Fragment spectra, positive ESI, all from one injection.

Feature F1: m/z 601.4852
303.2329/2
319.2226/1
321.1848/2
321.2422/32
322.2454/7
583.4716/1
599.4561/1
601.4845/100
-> C36H66NaO5+; most likely C36H66O5 as [M+Na]+. No structure assigned. Elutes at 592 s.
Candidates for C36H66O5 [M+Na]+, with the chance of each: 0.07 CCCCCCC(O)CC=CCCCCCCCC(=O)OC(=O)CCCCCCCC=CCC(O)CCCCCC; 0.06 12-[(12R)-12-hydroxyoctadec-9-enoyl]oxyoctadec-2-enoic acid, CCCCCCC(O)CC=CCCCCCCCC(=O)OC(CCCCCC)CCCCCCCCC=CC(=O)O; 0.87 none of these

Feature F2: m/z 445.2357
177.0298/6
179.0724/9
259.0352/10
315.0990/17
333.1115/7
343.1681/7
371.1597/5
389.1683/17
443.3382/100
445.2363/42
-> Best ion formula, uncertain: C20H39NaO7P+. Some main peaks are unassigned, so the spectrum may be mixed. Elutes at 595 s.

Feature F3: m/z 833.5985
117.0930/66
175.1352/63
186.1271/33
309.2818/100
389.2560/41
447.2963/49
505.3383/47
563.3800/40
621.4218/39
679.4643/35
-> No confident match or formula. Elutes at 603 s.

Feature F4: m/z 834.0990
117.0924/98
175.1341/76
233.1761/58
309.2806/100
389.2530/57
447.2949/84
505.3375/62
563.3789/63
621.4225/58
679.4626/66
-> Not annotated. Elutes at 605 s.

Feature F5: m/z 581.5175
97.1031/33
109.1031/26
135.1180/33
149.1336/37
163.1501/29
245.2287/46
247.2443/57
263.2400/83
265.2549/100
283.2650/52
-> Best ion formula, uncertain: C36H69O5+. Elutes at 609 s.
Fragment ions: 97.1031: C7H13+; 109.1031: C8H13+; 135.1180: C10H15+; 149.1336: C11H17+; 163.1501: C12H19+; 245.2287: C18H29+; 247.2443: C18H31+; 263.2400: C18H31O+; 265.2549: C18H33O+; 283.2650: C18H35O2+

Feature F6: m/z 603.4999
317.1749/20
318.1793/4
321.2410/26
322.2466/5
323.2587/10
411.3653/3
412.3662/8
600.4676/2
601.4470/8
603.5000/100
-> Best ion formula, uncertain: C36H68NaO5+. Elutes at 611 s.
Fragment ions: 321.2410: C18H34NaO3+; 411.3653: C27H48NaO+; 603.5000: C36H68NaO5+ precursor
Candidates for C36H68O5 [M+Na]+, with the chance of each: 0.09 [(Z,12R)-12-hydroxyoctadec-9-enoyl] 12-hydroxyoctadecanoate, CCCCCCC(O)CC=CCCCCCCCC(=O)OC(=O)CCCCCCCCCCC(O)CCCCCC; 0.08 10-[(E)-17-carboxyheptadec-6-en-9-yl]oxyoctadecanoic acid, CCCCCC=CCC(CCCCCCCCC(=O)O)OC(CCCCCCCC)CCCCCCCCC(=O)O; 0.07 12-(12-hydroxyoctadecanoyloxy)octadec-9-enoic acid, CCCCCCC(O)CCCCCCCCCCC(=O)OC(CC=CCCCCCCCC(=O)O)CCCCCC; 0.76 none of these

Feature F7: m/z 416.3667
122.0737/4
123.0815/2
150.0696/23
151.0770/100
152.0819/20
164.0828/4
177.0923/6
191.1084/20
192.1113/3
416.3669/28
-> Tentative formulas, best first: C24H51NO2P+ (87% of fragment height); C26H46N3O+ (86% of fragment height). Elutes at 622 s.

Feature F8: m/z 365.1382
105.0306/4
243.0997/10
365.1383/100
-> Best ion formula, uncertain: C20H22NaO5+. Elutes at 624 s.
Fragment ions: 105.0306: C5H6NaO+; 243.0997: C13H16NaO3+; 365.1383: C20H22NaO5+ precursor
Candidates for C20H22O5 [M+Na]+, with the chance of each: 0.29 Di(propylene glycol) dibenzoate, CC(COCC(C)OC(=O)c1ccccc1)OC(=O)c1ccccc1; 0.09 2-(2-benzoyloxypropoxy)propyl benzoate, CC(COC(=O)c1ccccc1)OCC(C)OC(=O)c1ccccc1; 0.06 3-(3-benzoyloxypropoxy)propyl benzoate, O=C(OCCCOCCCOC(=O)c1ccccc1)c1ccccc1; 0.05 [2-(benzoyloxymethyl)-2-(hydroxymethyl)butyl] benzoate, CCC(CO)(COC(=O)c1ccccc1)COC(=O)c1ccccc1; 0.51 none of these

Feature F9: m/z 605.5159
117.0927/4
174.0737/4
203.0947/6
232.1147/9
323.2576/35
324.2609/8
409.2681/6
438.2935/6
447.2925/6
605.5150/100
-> The ion is C36H70NaO5+. Another ion of the same compound would help confirm this. Elutes at 632 s.

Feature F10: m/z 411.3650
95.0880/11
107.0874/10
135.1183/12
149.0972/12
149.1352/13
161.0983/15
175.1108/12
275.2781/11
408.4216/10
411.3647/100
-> Best ion formula, uncertain: C29H47O+. Class: Steroids and steroid derivatives. Elutes at 633 s.
Fragment ions: 95.0880: C7H11+; 107.0874: C8H11+; 135.1183: C10H15+; 149.0972: C10H13O+; 149.1352: C11H17+; 161.0983: C11H13O+; 275.2781: C20H35+; 411.3647: C29H47O+ precursor
Candidates for C29H46O [M+H]+, with the chance of each: 0.10 CC=C(CCC(C)C1CCC2C3CCC4=C(C)C(=O)CC4(C)C3CCC12C)C(C)C; 0.08 CC=C(CCC(C)C1CCC2C3CC=C4CC(=O)CCC4(C)C3CCC12C)C(C)C; 0.05 Stigmasta-4,6-dien-3-one, CCC(CCC(C)C1CCC2C3C=CC4=CC(=O)CCC4(C)C3CCC12C)C(C)C; 0.05 CCC(CCC(C)C1CCC2C3CC=C4CC(=O)CCC4(C)C3C=CC12C)C(C)C; 0.04 CCC(CCC(C)C1CCC2C3CC=C4CC(=O)CCC4(C)C3CCC12C)=C(C)C; 0.68 none of these

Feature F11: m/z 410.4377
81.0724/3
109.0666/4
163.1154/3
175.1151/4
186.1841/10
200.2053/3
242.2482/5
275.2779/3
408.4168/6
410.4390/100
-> Best ion formula, uncertain: C27H56NO+. This scan alone may not settle the call. Elutes at 635 s.

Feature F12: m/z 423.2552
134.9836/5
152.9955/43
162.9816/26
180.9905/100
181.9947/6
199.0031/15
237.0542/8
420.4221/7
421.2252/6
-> [M+H]+ of C20H39O7P; best candidate, uncertain: dibutyl 2-dibutoxyphosphorylbutanedioate, CCCCOC(=O)CC(C(=O)OCCCC)P(=O)(OCCCC)OCCCC. This scan alone may not settle the call. Elutes at 636 s.
Fragment ions: 134.9836: C3H4O4P+; 152.9955: C3H6O5P+; 162.9816: C4H4O5P+; 180.9905: C4H6O6P+; 237.0542: C8H14O6P+
Candidates for C20H39O7P [M+H]+, with the chance of each: 0.57 dibutyl 2-dibutoxyphosphorylbutanedioate, CCCCOC(=O)CC(C(=O)OCCCC)P(=O)(OCCCC)OCCCC; 0.43 none of these

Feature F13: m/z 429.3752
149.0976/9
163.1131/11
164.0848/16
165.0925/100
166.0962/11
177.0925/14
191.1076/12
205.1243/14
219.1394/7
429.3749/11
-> C29H49O2+; most likely C29H48O2 as [M+H]+. No structure assigned. Elutes at 637 s.
Fragment ions: 149.0976: C10H13O+; 163.1131: C11H15O+; 165.0925: C10H13O2+; 177.0925: C11H13O2+; 191.1076: C12H15O2+; 205.1243: C13H17O2+; 219.1394: C14H19O2+; 429.3749: C29H49O2+ precursor
Candidates for C29H48O2 [M+H]+, with the chance of each: 0.30 C=C(C)CCCC(C)CCCC(C)CCCC1(C)CCc2c(C)c(O)c(C)c(C)c2O1; 0.03 C=C(C)C(CCC(C)CCCC(C)C)CCC1(C)CCc2c(C)c(O)c(C)c(C)c2O1; 0.67 none of these

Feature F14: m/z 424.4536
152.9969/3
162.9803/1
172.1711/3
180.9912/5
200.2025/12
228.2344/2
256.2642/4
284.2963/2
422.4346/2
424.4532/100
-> C28H58NO+; most likely C28H57NO as [M+H]+. No structure assigned. This scan alone may not settle the call. Elutes at 653 s.
Fragment ions: 172.1711: C10H22NO+; 200.2025: C12H26NO+; 228.2344: C14H30NO+; 256.2642: C16H34NO+; 284.2963: C18H38NO+; 424.4532: C28H58NO+ precursor
Candidates for C28H57NO [M+H]+, with the chance of each: 0.41 N-hexadecyldodecanamide, CCCCCCCCCCCCCCCCNC(=O)CCCCCCCCCCC; 0.13 N-dodecylhexadecanamide, CCCCCCCCCCCCCCCC(=O)NCCCCCCCCCCCC; 0.07 N-octadecyldecanamide, CCCCCCCCCCCCCCCCCCNC(=O)CCCCCCCCC; 0.04 N-octylicosanamide, CCCCCCCCCCCCCCCCCCCC(=O)NCCCCCCCC; 0.03 N-tetradecyltetradecanamide, CCCCCCCCCCCCCCNC(=O)CCCCCCCCCCCCC; 0.32 none of these

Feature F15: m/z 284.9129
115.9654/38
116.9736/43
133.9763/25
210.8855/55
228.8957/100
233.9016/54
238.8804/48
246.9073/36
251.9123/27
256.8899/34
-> Reads as inorganic or metal-containing ion. Elutes at 655 s.

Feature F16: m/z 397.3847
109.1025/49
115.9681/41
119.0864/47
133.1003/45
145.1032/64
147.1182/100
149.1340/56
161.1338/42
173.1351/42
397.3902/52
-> Best ion formula, uncertain: C29H49+. Elutes at 661 s.
Fragment ions: 109.1025: C8H13+; 119.0864: C9H11+; 145.1032: C11H13+; 147.1182: C11H15+; 149.1340: C11H17+; 161.1338: C12H17+; 173.1351: C13H17+; 397.3902: C29H49+ precursor

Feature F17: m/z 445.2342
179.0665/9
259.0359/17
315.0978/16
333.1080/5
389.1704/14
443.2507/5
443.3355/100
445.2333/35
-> Best ion formula, uncertain: C20H39NaO7P+. Elutes at 663 s.

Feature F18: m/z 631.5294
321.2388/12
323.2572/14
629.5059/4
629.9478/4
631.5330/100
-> Best ion formula, uncertain: C38H72NaO5+. Elutes at 668 s.
Fragment ions: 321.2388: C18H34NaO3+; 631.5330: C38H72NaO5+ precursor

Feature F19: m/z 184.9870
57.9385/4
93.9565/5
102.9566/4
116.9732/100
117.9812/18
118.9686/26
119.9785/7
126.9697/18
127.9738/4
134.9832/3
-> Reads as inorganic or metal-containing ion. Elutes at 689 s.

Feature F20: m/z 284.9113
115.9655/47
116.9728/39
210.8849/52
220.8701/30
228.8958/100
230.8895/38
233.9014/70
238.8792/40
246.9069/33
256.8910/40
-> Reads as inorganic or metal-containing ion. Elutes at 691 s.

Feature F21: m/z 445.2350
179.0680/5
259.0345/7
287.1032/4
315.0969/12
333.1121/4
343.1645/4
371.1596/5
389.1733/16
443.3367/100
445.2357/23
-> Best ion formula, uncertain: C20H39NaO7P+. Some main peaks are unassigned, so the spectrum may be mixed. Elutes at 694 s.

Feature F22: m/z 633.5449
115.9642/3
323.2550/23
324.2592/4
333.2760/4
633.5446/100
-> Best ion formula, uncertain: C40H73O5+. This scan alone may not settle the call. Elutes at 699 s.

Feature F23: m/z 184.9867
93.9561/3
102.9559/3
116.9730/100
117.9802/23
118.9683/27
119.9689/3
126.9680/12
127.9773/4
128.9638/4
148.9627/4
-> Reads as inorganic or metal-containing ion. Elutes at 711 s.

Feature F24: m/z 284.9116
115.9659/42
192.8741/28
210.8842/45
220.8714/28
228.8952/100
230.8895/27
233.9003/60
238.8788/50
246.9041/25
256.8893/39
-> Reads as inorganic or metal-containing ion. Elutes at 712 s.

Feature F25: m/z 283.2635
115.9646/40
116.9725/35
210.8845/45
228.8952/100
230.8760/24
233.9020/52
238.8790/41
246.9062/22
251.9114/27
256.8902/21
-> Reads as inorganic or metal-containing ion. Elutes at 713 s.

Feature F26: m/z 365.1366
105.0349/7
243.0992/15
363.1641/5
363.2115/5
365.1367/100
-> Best ion formula, uncertain: C20H22NaO5+. This scan alone may not settle the call. Elutes at 718 s.
Fragment ions: 105.0349: C7H5O+; 243.0992: C13H16NaO3+; 365.1367: C20H22NaO5+ precursor

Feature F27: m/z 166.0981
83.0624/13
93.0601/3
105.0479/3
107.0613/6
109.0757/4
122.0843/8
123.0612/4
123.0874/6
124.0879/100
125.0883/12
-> C8H12N3O+; most likely C8H11N3O as [M+H]+. No structure assigned. Elutes at 726 s.
Fragment ions: 83.0624: C4H7N2+ loss of C4H5NO; 107.0613: C6H7N2+ loss of C2H5NO; 124.0879: C6H10N3+ loss of C2H2O
Candidates for C8H11N3O [M+H]+, with the chance of each: 0.09 N-(2,5-dimethylpyrimidin-4-yl)acetamide, CC(=O)Nc1nc(C)ncc1C (in silico); 0.04 CC(=O)Nc1cnc(C)nc1C (in silico); 0.04 CC(=O)Nc1nc(C)cnc1C (in silico); 0.83 none of these

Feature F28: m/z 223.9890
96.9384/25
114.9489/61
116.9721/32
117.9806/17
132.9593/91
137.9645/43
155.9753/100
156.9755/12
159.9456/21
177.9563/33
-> Reads as inorganic or metal-containing ion. Elutes at 729 s.

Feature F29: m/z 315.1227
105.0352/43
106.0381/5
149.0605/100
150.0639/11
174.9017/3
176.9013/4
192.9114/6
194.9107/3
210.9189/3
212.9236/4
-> [M+H]+ of C18H18O5, probably Diethylene glycol dibenzoate, O=C(OCCOCCOC(=O)c1ccccc1)c1ccccc1. This scan alone may not settle the call. Elutes at 733 s.
Fragment ions: 105.0352: C7H5O+ benzoyl; 149.0605: C9H9O2+ (*CCOC(=O)c1ccccc1)
Candidates for C18H18O5 [M+H]+, with the chance of each: 0.73 Diethylene glycol dibenzoate, O=C(OCCOCCOC(=O)c1ccccc1)c1ccccc1; 0.27 none of these

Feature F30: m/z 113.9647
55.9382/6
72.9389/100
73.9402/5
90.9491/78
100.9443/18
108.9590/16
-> Reads as inorganic or metal-containing ion. Elutes at 742 s.

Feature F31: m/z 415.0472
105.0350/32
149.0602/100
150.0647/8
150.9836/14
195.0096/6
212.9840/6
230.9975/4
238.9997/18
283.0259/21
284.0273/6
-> Tentative formulas, best first: C18H16NaO8S+ (100% of fragment height). Elutes at 746 s.

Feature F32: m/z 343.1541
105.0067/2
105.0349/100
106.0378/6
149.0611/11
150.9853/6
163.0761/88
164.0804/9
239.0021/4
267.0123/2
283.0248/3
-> [M+H]+ of C20H22O5; best candidate, uncertain: Di(propylene glycol) dibenzoate, CC(COCC(C)OC(=O)c1ccccc1)OC(=O)c1ccccc1. Class: Benzene and substituted derivatives. Elutes at 750 s.
Fragment ions: 105.0349: C7H5O+; 149.0611: C9H9O2+; 163.0761: C10H11O2+
Candidates for C20H22O5 [M+H]+, with the chance of each: 0.60 Di(propylene glycol) dibenzoate, CC(COCC(C)OC(=O)c1ccccc1)OC(=O)c1ccccc1; 0.11 2-(2-benzoyloxypropoxy)propyl benzoate, CC(COC(=O)c1ccccc1)OCC(C)OC(=O)c1ccccc1; 0.10 3-(3-benzoyloxypropoxy)propyl benzoate, O=C(OCCCOCCCOC(=O)c1ccccc1)c1ccccc1; 0.09 2-(1-benzoyloxypropan-2-yloxy)propyl benzoate, CC(COC(=O)c1ccccc1)OC(C)COC(=O)c1ccccc1; 0.10 none of these

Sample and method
Organism or sample type: Homo sapiens
Mass spectrometer: maXis
Preparation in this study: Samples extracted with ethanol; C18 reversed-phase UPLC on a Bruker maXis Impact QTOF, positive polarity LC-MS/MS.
Clinical group: healthy late preterm infant
Method: C18 RP-UPLC maXis Impact positive mode
Material: feces
Tags: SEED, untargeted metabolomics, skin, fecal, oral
